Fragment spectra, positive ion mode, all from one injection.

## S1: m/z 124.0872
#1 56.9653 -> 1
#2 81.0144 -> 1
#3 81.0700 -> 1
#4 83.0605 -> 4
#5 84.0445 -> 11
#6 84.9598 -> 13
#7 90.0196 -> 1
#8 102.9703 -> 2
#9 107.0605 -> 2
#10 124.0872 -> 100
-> Neutral losses: NH3 to 107.0605. Ion formula probably C6H10N3+. This spectrum alone may not be enough to confirm it. Retention time: 361 s.

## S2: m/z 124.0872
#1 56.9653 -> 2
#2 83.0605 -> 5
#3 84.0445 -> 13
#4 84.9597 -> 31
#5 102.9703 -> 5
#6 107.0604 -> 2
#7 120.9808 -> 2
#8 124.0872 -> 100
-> Ion formula probably C6H10N3+. This spectrum alone may not be enough to confirm it. Retention time: 339 s.

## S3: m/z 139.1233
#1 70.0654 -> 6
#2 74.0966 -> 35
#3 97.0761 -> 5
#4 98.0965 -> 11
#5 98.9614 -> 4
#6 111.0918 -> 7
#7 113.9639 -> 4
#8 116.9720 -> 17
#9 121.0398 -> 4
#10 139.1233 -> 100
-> Neutral losses: C2H4 to 111.0918, C3H6 to 97.0761. Ion formula probably C8H15N2+. This scan alone may not settle the call. (p = 0.71). Retention time: 338 s.

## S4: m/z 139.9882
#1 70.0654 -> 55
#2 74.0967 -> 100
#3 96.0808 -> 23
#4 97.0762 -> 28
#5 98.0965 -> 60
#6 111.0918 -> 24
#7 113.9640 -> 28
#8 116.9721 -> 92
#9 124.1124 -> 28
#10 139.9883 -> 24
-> Reads as inorganic or metal-containing ion. This scan alone may not settle the call. (p = 0.78). Retention time: 364 s.

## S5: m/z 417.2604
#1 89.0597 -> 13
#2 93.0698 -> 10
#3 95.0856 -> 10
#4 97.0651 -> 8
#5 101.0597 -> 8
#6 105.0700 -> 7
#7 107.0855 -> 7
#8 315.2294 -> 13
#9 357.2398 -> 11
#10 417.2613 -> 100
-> Neutral losses: C2H4O2 to 357.2398. Ion C23H38NaO5+, likely [M+Na]+ of C23H38O5; structure open. This scan alone may not settle the call. (p = 0.89). Retention time: 348 s.

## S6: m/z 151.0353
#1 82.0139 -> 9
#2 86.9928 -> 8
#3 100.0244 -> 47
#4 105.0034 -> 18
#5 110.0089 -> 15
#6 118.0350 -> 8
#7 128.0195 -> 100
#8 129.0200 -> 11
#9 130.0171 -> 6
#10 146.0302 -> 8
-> Reads as magnesium adduct ion (MgC5H7N2O2+). (p = 0.79). Retention time: 332 s.

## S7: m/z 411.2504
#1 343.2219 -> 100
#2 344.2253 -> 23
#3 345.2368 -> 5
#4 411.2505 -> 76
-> Ion formula C24H36NaO4+; adduct and structure open. Another ion of the same compound would help confirm this. Retention time: 368 s.

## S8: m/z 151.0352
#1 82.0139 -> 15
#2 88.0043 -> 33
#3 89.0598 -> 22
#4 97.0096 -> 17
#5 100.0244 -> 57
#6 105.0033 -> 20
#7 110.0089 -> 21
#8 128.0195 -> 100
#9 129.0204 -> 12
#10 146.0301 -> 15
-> Reads as magnesium adduct ion (MgC5H7N2O2+). This scan alone may not settle the call. (p = 0.77). Retention time: 369 s.

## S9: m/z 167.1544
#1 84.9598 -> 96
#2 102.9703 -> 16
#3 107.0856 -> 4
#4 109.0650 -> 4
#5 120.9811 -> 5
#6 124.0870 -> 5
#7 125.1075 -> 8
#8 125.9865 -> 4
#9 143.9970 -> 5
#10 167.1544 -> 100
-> Ion formula probably C10H19N2+. This spectrum alone may not be enough to confirm it. Some main peaks are unassigned, so the spectrum may be mixed. Retention time: 355 s.

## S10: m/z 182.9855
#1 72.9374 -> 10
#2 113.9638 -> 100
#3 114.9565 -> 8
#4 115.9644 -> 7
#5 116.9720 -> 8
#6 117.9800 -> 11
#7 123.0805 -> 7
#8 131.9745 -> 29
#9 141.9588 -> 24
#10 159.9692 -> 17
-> Reads as inorganic or metal-containing ion. (p = 0.80). Retention time: 336 s.

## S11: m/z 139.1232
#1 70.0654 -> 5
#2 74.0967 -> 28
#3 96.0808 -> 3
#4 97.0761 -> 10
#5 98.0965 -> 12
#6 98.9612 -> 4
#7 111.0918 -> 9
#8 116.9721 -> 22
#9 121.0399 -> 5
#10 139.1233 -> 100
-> Neutral losses: C2H4 to 111.0918, C3H6 to 97.0761. Ion formula probably C8H15N2+. This scan alone may not settle the call. (p = 0.72). Retention time: 360 s.

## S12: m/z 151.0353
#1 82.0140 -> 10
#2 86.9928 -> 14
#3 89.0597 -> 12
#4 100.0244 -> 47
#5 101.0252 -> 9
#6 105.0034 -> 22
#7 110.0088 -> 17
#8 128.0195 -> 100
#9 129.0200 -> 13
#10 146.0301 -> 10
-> Reads as magnesium adduct ion (MgC5H7N2O2+). (p = 0.79). Retention time: 354 s.

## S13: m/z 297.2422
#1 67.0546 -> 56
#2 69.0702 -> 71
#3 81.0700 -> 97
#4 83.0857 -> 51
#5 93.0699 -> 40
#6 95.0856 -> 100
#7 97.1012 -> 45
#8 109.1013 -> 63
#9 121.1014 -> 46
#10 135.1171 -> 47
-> Fragment formulas: 95.0856 C7H11+, 81.0700 C6H9+, 69.0702 C5H9+. Tentatively the lipid FA 18:1;O2 (C18H34O4, [M+H-H2O]+). (p = 0.54). Retention time: 358 s.

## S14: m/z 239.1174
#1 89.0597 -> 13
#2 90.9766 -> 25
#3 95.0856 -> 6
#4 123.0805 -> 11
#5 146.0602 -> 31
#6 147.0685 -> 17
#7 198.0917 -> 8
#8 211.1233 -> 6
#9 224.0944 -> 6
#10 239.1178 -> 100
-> Neutral losses: CO to 211.1233. Ion C15H15N2O+, likely [M+H]+ of C15H14N2O; structure open. This scan alone may not settle the call. (p = 0.75). Retention time: 367 s.

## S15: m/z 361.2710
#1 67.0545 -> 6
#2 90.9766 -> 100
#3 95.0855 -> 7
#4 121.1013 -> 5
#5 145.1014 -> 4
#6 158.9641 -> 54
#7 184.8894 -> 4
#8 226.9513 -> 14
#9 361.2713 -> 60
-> Ion formula C21H38NaO3+; adduct and structure open. Another ion of the same compound would help confirm this. Some main peaks are unassigned, so the spectrum may be mixed. Retention time: 374 s.

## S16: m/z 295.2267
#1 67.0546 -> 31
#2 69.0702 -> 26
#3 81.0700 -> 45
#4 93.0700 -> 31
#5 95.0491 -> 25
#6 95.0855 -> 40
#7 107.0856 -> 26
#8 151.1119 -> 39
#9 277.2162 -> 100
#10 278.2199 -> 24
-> Neutral losses: H2O to 277.2162. Fragments: 277.2162 C18H29O2+, 151.1119 C10H15O+, 95.0855 C7H11+, 93.0700 C7H9+, 81.0700 C6H9+, 67.0546 C5H7+. Ion C18H31O3+, likely [M+H]+ of C18H30O3; structure open. Likely class: Fatty Acyls. (p = 0.81). Retention time: 345 s.

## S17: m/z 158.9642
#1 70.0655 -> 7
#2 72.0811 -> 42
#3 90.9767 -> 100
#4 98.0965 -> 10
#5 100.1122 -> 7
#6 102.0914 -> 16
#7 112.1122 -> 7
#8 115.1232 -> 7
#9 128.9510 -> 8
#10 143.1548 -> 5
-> No confident match or formula. Retention time: 364 s.

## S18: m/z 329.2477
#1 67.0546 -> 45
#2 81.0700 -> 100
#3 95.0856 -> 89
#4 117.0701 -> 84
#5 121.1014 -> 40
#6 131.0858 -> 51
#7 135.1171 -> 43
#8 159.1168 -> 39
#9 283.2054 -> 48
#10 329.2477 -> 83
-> Neutral losses: C2H6O to 283.2054. Assigned ions: 117.0701 C9H9+, 95.0856 C7H11+, 81.0700 C6H9+. Probably FA 22:5;O, C22H34O3, as [M+H-H2O]+. (p = 0.81). Retention time: 362 s.

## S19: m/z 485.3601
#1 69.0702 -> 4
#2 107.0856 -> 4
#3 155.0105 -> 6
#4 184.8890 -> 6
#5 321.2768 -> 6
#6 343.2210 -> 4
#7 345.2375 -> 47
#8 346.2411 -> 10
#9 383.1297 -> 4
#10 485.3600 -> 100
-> Ion formula C29H50NaO4+; adduct and structure open. Another ion of the same compound would help confirm this. Retention time: 359 s.

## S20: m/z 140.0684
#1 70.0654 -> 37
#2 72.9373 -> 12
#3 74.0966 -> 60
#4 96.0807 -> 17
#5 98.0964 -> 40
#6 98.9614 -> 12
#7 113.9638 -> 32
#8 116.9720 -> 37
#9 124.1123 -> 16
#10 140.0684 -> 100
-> Small ions: 70.0654 C4H8N+. Retention time: 339 s.

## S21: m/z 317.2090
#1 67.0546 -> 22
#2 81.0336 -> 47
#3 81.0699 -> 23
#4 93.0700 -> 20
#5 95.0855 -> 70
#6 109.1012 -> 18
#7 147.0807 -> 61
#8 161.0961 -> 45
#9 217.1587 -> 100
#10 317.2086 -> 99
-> Ion C18H30NaO3+, likely [M+Na]+ of C18H30O3; structure open. This scan alone may not settle the call. (p = 0.82). Retention time: 343 s.

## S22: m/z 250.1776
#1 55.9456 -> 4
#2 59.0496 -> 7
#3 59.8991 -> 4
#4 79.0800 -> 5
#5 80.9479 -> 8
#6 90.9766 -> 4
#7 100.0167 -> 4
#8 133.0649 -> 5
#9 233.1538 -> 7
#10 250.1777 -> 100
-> Ion formula C13H25NNaO2+; adduct and structure open. Another ion of the same compound would help confirm this. Retention time: 332 s.

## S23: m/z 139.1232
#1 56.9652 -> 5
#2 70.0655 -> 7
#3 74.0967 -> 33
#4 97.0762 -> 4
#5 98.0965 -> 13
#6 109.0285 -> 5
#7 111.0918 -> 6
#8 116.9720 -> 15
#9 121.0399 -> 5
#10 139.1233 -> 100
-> Neutral losses: C2H4 to 111.0918, C3H6 to 97.0762. Ion formula probably C8H15N2+. This spectrum alone may not be enough to confirm it. (p = 0.73). Retention time: 327 s.

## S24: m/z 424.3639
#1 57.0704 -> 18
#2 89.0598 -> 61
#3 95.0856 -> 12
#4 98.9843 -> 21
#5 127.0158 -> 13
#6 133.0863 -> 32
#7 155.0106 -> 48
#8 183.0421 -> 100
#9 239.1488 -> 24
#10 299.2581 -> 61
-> Fragment formulas: 239.1488 C10H23O6+, 95.0856 C7H11+, 57.0704 C4H9+. Ion formula C22H50NO6+; adduct and structure open. Some main peaks are unassigned, so the spectrum may be mixed. Retention time: 369 s.

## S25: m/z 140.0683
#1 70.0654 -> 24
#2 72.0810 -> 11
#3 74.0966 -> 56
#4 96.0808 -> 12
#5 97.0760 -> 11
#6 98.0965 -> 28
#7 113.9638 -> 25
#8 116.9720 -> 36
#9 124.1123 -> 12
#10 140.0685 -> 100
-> Small ions: 72.0810 C4H10N+, 70.0654 C4H8N+. Retention time: 349 s.

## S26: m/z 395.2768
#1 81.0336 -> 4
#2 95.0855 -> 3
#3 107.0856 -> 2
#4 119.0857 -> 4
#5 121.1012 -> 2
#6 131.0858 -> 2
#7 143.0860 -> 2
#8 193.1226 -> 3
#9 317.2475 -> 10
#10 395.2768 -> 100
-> Probably MG 18:1;O, C21H40O5, as [M+Na]+. Another ion of the same compound would help confirm this. (p = 0.82). Retention time: 350 s.

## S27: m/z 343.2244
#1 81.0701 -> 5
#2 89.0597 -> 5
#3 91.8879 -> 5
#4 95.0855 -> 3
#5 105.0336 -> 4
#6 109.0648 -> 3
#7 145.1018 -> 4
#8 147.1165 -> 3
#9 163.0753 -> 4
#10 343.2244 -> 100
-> Ion C20H32NaO3+, likely [M+Na]+ of C20H32O3; structure open. This scan alone may not settle the call. (p = 0.70). Retention time: 330 s.

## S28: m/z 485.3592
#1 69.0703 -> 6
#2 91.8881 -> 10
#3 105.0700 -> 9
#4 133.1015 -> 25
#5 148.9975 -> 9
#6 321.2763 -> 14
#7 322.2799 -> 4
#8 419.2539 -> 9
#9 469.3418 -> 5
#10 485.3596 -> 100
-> Ion formula probably C29H50NaO4+. Another ion of the same compound would help confirm this. (p = 0.57). Retention time: 369 s.

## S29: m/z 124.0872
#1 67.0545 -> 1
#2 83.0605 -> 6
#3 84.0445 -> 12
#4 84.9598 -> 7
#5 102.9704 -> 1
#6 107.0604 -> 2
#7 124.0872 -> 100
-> Neutral losses: NH3 to 107.0604. Fragment formulas: 107.0604 C6H7N2+, 83.0605 C4H7N2+, 67.0545 C5H7+. Ion formula probably C6H10N3+. Retention time: 371 s.

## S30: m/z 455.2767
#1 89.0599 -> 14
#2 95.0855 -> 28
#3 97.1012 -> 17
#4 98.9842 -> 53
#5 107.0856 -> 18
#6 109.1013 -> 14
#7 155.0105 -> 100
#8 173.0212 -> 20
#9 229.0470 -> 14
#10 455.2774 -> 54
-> Fragment formulas: 155.0105 C3H8O5P+, 98.9842 H4O4P+, 95.0855 C7H11+. Tentatively the lipid LPG O-15:1 (C21H43O8P, [M+H]+). (p = 0.67). Retention time: 341 s.
